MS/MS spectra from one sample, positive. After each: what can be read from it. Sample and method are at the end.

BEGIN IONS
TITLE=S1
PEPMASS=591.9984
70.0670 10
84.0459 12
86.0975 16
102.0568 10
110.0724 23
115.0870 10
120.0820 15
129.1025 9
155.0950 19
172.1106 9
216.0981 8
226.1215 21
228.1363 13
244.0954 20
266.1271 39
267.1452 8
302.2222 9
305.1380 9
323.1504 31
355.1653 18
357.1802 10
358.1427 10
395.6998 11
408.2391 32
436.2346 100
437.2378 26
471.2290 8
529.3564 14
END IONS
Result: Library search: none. Formula: undetermined. Small ions: 115.0870 C5H11N2O+. Elutes at 3.7 min.

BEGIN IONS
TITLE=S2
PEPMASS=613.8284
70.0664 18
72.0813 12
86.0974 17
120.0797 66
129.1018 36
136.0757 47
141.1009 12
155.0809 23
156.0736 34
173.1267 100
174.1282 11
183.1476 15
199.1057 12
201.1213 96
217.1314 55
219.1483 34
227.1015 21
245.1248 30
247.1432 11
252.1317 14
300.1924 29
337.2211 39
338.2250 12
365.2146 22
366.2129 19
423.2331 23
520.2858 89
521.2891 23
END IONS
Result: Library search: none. Formula: undetermined. Small ions: 136.0757 C8H10NO+, 72.0813 C4H10N+. Elutes at 3.8 min.

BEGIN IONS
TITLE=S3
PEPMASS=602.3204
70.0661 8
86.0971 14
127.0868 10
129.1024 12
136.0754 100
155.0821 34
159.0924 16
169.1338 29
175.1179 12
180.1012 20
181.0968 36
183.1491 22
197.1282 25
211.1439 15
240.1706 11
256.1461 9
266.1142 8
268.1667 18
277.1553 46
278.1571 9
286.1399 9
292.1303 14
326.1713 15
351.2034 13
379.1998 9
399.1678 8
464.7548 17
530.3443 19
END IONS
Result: Ion C30H44N5O8+, likely [M+H]+ of C30H43N5O8; structure open. This scan alone may not settle the call. Elutes at 3.7 min.
Ranked candidates for C30H43N5O8 [M+H]+: COC(=O)C(Cc1ccccc1)NC(=O)C1CCCN1C(=O)C(CCC(=O)O)NC(=O)C(NC(=O)C1CCCN1)C(C)C (in silico) (18%) | not listed (82%)
Assigned peaks: 86.0971: C5H12N+ | 127.0868: C6H11N2O+ | 136.0754: C8H10NO+ | 155.0821: C7H11N2O2+ | 169.1338: C9H17N2O+ | 175.1179: C6H15N4O2+ | 180.1012: C10H14NO2+ | 181.0968: C9H13N2O2+ | 183.1491: C10H19N2O+ | 197.1282: C10H17N2O2+ | 211.1439: C11H19N2O2+ | 240.1706: C12H22N3O2+ | 277.1553: C15H21N2O3+ | 286.1399: C12H20N3O5+ | 326.1713: C15H24N3O5+ | 379.1998: C23H27N2O3+

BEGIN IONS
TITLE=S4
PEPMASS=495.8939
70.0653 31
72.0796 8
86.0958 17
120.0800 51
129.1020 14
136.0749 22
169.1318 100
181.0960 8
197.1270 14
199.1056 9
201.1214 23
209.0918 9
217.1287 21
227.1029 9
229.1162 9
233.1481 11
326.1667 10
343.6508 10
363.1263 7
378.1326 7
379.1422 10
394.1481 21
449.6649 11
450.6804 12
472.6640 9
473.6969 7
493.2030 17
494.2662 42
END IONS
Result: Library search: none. Formula: undetermined. Small ions: 86.0958 C5H12N+, 70.0653 C4H8N+. Elutes at 3.9 min.

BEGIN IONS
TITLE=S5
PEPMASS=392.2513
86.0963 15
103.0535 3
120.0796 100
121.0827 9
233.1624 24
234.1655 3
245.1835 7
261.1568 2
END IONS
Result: Tentatively Phe-Leu-Leu, CC(C)CC(NC(=O)C(CC(C)C)NC(=O)C(N)Cc1ccccc1)C(=O)O or a related isomer (C21H33N3O4, [M+H]+). Likely class: Polypeptides. Elutes at 3.8 min.
Ranked candidates for C21H33N3O4 [M+H]+: Phe-Leu-Leu, CC(C)CC(NC(=O)C(CC(C)C)NC(=O)C(N)Cc1ccccc1)C(=O)O (34%) | Phe-Leu-Ile, CCC(C)C(NC(=O)C(CC(C)C)NC(=O)C(N)Cc1ccccc1)C(=O)O (14%) | Phe-Ile-Leu, CCC(C)C(NC(=O)C(N)Cc1ccccc1)C(=O)NC(CC(C)C)C(=O)O (8%) | Phe-Ile-Ile, CCC(C)C(NC(=O)C(NC(=O)C(N)Cc1ccccc1)C(C)CC)C(=O)O (5%) | not listed (39%)
Assigned peaks: 86.0963: C5H12N+

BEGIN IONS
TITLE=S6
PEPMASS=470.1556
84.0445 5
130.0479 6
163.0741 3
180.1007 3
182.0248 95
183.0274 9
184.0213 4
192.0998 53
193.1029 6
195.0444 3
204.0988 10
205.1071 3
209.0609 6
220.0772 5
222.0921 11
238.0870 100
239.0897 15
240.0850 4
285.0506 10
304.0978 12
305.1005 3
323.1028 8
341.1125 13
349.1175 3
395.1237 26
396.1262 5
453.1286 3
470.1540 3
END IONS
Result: Ion C20H28N3O8S+, likely [M+H]+ of C20H27N3O8S; structure open. Elutes at 3.8 min.
Assigned peaks: 84.0445: C4H6NO+ | 220.0772: C12H14NOS+ | 238.0870: C15H12NO2+ | 323.1028: C18H15N2O4+ | 341.1125: C18H17N2O5+ | 470.1540: precursor

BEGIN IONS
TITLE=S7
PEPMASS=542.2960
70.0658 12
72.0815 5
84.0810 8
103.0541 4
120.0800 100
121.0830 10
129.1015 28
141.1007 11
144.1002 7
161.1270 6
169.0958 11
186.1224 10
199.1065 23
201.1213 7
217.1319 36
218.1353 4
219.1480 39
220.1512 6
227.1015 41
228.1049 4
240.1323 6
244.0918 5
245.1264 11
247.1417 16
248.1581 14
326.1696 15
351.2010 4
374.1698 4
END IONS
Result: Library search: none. Formula: undetermined. Small ions: 84.0810 C5H10N+, 70.0658 C4H8N+. Elutes at 3.7 min.

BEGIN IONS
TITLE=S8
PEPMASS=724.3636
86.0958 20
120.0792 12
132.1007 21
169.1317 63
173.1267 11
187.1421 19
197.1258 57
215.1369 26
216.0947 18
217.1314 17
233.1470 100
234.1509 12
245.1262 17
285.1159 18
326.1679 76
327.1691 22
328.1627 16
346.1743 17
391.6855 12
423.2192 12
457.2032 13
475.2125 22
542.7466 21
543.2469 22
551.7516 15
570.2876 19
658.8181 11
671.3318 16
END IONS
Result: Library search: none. Formula: undetermined. Small ions: 86.0958 C5H12N+. Elutes at 3.9 min.

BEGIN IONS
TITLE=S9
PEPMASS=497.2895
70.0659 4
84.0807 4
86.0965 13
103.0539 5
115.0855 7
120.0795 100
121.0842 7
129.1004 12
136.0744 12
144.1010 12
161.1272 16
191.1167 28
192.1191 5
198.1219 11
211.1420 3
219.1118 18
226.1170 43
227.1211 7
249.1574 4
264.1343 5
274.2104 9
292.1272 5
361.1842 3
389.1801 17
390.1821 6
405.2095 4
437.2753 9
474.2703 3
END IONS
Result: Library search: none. Formula: undetermined. Small ions: 115.0855 C5H11N2O+, 86.0965 C5H12N+. Elutes at 3.8 min.

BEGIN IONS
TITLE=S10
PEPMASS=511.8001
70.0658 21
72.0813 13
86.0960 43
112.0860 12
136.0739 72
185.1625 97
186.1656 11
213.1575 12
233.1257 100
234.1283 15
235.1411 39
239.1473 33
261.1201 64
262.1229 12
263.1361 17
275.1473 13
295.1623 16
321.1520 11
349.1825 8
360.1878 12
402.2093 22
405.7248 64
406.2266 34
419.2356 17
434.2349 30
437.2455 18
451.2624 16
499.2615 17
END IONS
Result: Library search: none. Formula: undetermined. Small ions: 112.0860 C5H10N3+, 86.0960 C5H12N+, 72.0813 C4H10N+, 70.0658 C4H8N+. Elutes at 3.8 min.

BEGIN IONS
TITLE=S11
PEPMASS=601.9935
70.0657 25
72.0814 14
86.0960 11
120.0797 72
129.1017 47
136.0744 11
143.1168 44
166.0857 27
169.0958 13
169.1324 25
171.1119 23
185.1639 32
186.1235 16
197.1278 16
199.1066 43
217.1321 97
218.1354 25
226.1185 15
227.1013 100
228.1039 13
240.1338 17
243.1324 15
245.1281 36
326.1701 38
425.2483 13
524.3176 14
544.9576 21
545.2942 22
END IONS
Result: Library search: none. Formula: undetermined. Small ions: 86.0960 C5H12N+, 72.0814 C4H10N+, 70.0657 C4H8N+. Elutes at 3.7 min.

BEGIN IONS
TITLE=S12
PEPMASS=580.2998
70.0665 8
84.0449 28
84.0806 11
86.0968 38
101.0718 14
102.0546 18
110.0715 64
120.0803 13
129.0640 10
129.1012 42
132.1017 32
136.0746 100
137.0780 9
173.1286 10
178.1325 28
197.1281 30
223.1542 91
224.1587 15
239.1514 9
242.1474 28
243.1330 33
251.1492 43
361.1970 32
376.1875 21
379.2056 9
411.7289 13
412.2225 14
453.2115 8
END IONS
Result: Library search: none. Formula: undetermined. Small ions: 132.1017 C6H14NO2+, 102.0546 C4H8NO2+, 86.0968 C5H12N+, 84.0806 C5H10N+, 84.0449 C4H6NO+. Elutes at 3.7 min.

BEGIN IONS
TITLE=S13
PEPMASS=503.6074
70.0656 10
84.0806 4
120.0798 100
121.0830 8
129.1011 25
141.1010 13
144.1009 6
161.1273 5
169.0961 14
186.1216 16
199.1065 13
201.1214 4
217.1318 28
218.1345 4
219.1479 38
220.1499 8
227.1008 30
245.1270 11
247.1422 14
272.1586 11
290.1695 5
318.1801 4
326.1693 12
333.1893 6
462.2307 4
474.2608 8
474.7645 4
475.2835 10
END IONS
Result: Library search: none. Formula: undetermined. Small ions: 70.0656 C4H8N+. Elutes at 3.8 min.

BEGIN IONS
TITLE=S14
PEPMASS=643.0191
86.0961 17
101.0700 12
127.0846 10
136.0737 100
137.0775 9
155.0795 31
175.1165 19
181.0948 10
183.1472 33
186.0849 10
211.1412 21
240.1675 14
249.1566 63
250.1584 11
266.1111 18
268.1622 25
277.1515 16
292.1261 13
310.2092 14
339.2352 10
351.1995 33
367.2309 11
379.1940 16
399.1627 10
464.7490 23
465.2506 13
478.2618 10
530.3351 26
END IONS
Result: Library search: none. Formula: undetermined. Small ions: 101.0700 C4H9N2O+, 86.0961 C5H12N+. Elutes at 3.7 min.

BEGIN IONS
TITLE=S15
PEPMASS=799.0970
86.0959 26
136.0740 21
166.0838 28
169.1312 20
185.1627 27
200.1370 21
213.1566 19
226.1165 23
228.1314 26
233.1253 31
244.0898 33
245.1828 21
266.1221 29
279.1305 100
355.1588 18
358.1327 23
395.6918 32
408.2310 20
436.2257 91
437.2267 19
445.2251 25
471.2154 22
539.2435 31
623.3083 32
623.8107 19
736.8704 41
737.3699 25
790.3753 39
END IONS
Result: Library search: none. Formula: undetermined. Small ions: 86.0959 C5H12N+. Elutes at 3.8 min.

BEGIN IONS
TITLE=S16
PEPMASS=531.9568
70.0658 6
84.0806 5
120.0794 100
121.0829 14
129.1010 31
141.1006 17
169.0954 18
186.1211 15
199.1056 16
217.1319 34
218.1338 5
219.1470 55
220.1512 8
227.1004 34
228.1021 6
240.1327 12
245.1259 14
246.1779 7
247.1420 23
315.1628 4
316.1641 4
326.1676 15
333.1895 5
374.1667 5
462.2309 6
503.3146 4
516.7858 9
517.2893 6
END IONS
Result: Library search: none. Formula: undetermined. Small ions: 84.0806 C5H10N+, 70.0658 C4H8N+. Elutes at 3.9 min.

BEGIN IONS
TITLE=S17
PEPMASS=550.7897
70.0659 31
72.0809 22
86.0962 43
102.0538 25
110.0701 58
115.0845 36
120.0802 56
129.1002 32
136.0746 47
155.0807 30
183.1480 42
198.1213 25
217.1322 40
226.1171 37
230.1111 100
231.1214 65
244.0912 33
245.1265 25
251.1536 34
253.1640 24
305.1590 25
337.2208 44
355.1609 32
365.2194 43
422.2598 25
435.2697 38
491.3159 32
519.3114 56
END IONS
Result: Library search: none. Formula: undetermined. Small ions: 110.0701 C5H8N3+, 102.0538 C4H8NO2+, 86.0962 C5H12N+, 72.0809 C4H10N+, 70.0659 C4H8N+. Elutes at 3.8 min.

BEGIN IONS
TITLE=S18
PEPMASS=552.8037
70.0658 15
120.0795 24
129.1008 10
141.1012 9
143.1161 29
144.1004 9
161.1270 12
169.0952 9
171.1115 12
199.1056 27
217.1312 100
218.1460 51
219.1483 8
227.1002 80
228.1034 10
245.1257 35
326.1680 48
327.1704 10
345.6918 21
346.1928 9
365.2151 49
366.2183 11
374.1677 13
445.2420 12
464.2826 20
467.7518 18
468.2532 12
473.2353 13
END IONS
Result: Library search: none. Formula: undetermined. Small ions: 70.0658 C4H8N+. Elutes at 3.8 min.

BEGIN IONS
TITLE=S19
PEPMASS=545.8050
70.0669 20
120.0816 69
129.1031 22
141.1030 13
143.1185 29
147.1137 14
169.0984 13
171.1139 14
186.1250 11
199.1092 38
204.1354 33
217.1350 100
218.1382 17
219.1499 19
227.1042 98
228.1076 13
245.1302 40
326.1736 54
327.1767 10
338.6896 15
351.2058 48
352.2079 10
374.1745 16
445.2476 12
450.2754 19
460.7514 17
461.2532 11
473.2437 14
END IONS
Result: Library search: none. Formula: undetermined. Small ions: 143.1185 C7H15N2O+. Elutes at 3.7 min.

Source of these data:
Sample origin: Mus musculus
Acquired on: impact
This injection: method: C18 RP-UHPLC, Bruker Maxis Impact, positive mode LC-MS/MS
